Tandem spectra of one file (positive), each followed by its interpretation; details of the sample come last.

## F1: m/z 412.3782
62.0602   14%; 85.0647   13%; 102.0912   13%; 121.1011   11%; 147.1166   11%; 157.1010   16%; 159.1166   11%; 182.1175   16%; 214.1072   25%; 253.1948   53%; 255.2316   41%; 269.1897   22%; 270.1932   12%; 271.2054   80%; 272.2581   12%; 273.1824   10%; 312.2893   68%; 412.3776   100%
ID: Likely formula C25H49NO3 ([M+H]+, ion C25H50NO3+). Class: Fatty Acyls. A better scan would help confirm this. Observed at 400 s.
Peak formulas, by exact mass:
- 62.0602 C2H8NO+
- 85.0647 C5H9O+
- 102.0912 C5H12NO+
- 121.1011 C9H13+
- 147.1166 C11H15+
- 157.1010 C12H13+
- 159.1166 C12H15+
- 182.1175 C10H16NO2+
- 255.2316 C16H31O2+
- 272.2581 C16H34NO2+
- 312.2893 C19H38NO2+
- 412.3776 C25H50NO3+ precursor
Possible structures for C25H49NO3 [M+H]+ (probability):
- CCCCCCCCCCCCCC(=O)OCCN1C(C)(C)CC(O)CC1(C)C (in silico) (0.15)
- none of these (0.85)

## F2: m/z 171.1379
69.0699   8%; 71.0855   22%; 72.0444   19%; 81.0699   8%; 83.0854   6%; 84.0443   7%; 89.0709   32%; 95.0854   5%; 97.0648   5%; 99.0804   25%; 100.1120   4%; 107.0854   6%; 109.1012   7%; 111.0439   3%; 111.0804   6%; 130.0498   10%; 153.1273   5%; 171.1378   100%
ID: Likely formula C10H18O2 ([M+H]+, ion C10H19O2+). Observed at 398 s.
Peak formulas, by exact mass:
- 69.0699 C5H9+
- 71.0855 C5H11+
- 81.0699 C6H9+ (C4H10O2 lost)
- 83.0854 C6H11+ (C4H8O2 lost)
- 95.0854 C7H11+ (C3H8O2 lost)
- 97.0648 C6H9O+ (C4H10O lost)
- 99.0804 C6H11O+ (C4H8O lost)
- 107.0854 C8H11+ (C2H8O2 lost)
- 109.1012 C8H13+ (C2H6O2 lost)
- 111.0804 C7H11O+ (C3H8O lost)
- 153.1273 C10H17O+ (H2O lost)
- 171.1378 C10H19O2+ precursor
Possible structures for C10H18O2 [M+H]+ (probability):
- 3-methylnonane-2,4-dione, CCCCCC(=O)C(C)C(C)=O (0.12)
- none of these (0.88)

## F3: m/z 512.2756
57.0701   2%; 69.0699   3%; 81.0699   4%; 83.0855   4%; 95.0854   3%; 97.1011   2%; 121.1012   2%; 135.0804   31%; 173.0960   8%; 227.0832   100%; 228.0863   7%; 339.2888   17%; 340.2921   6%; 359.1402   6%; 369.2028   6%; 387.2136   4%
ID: Likely formula C27H39ClO6 ([M+NH4]+, ion C27H43ClNO6+). Class: Benzene and substituted derivatives. Observed at 398 s.
Peak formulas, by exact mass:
- 135.0804 C9H11O+
- 173.0960 C12H13O+
- 227.0832 C12H16ClO2+
- 339.2888 C21H39O3+
- 369.2028 C17H34ClO6+
Possible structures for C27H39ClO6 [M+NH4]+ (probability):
- CCCCOCCOCC(O)COc1ccc(C(C)(C)c2ccc(OCC(O)CCl)cc2)cc1 (in silico) (0.19)
- none of these (0.81)

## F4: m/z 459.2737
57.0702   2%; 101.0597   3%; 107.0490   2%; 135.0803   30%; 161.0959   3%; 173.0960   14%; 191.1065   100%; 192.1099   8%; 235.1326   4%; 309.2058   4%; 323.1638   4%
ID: Likely CCCCOCCOCC(O)COc1ccc(C(C)(C)c2ccc(OCC3CO3)cc2)cc1 (C27H38O6, [M+H]+). Class: Benzene and substituted derivatives. Observed at 401 s.
Peak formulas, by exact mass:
- 135.0803 C9H11O+
- 173.0960 C12H13O+
- 191.1065 C12H15O2+ (piece *C(C)(C)c1ccc(OCC2CO2)cc1)
- 235.1326 C14H19O3+
- 309.2058 C18H29O4+ (piece *C(C)(C)c1ccc(OCC(O)COCCOCCCC)cc1)
Possible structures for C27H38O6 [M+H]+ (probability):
- CCCCOCCOCC(O)COc1ccc(C(C)(C)c2ccc(OCC3CO3)cc2)cc1 (0.71)
- none of these (0.29)

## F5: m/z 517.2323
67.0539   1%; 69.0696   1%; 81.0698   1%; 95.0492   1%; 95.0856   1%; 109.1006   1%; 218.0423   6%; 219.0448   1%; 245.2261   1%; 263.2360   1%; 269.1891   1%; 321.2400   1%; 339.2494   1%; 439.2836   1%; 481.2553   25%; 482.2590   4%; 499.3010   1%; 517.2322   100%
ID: Likely formula C27H39ClO6 ([M+Na]+, ion C27H39ClNaO6+). Observed at 397 s.
Peak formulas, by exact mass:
- 81.0698 C6H9+
- 95.0492 C6H7O+
- 95.0856 C7H11+
- 321.2400 C18H34NaO3+
- 481.2553 C27H38NaO6+ (HCl lost)
- 517.2322 C27H39ClNaO6+ precursor

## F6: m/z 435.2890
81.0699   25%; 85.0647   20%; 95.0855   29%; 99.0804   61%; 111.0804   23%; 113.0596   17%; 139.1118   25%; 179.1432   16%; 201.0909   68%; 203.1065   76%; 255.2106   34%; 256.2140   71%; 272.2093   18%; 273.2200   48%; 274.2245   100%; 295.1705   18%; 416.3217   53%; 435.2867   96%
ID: The ion is C29H39O3+. This ion alone may not settle the call. Observed at 399 s.
Peak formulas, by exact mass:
- 81.0699 C6H9+
- 85.0647 C5H9O+
- 95.0855 C7H11+
- 99.0804 C6H11O+
- 111.0804 C7H11O+
- 113.0596 C6H9O2+
- 139.1118 C9H15O+
- 179.1432 C12H19O+
- 201.0909 C13H13O2+
- 203.1065 C13H15O2+
- 255.2106 C19H27+
- 435.2867 C29H39O3+ precursor

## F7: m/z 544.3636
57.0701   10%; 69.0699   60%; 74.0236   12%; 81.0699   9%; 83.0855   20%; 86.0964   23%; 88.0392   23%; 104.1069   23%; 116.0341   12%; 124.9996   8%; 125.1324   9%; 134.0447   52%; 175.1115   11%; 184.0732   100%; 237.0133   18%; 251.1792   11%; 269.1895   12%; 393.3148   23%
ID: Low-mass fragments fit 125.1324 C9H17+, 116.0341 C4H6NO3+, 104.1069 C5H14NO+, 88.0392 C3H6NO2+, 86.0964 C5H12N+, 83.0855 C6H11+, 81.0699 C6H9+, 74.0236 C2H4NO2+, 69.0699 C5H9+, 57.0701 C4H9+. Commonly read as 104.1069 (choline), though other structures fit. Ranked ion formulas (unconfirmed): C32H50NO6+ 0.49. Observed at 398 s.

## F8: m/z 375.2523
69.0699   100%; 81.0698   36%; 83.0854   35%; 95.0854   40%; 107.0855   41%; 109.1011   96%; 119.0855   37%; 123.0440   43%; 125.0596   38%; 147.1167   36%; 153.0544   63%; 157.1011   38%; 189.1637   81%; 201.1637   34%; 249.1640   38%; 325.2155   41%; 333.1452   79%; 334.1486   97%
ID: Likely formula C23H34O4 ([M+H]+, ion C23H35O4+). Class: Prenol lipids. Observed at 401 s.
Peak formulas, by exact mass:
- 69.0699 C5H9+
- 81.0698 C6H9+
- 83.0854 C6H11+
- 95.0854 C7H11+
- 107.0855 C8H11+
- 109.1011 C8H13+
- 119.0855 C9H11+
- 123.0440 C7H7O2+
- 125.0596 C7H9O2+
- 147.1167 C11H15+
- 153.0544 C8H9O3+
- 157.1011 C12H13+
- 189.1637 C14H21+
- 201.1637 C15H21+
- 325.2155 C22H29O2+ (CH6O2 lost)

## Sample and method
Organism or sample type: Alternaria
Instrument: Q Exactive
Method: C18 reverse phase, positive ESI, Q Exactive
Time: 3 weeks
Material: fungal culture extract
Extract: ethyl acetate
Dataset: Chemical and Genetic Fungal Diversity
Keywords: LCMS, ALTERNARIA
Repository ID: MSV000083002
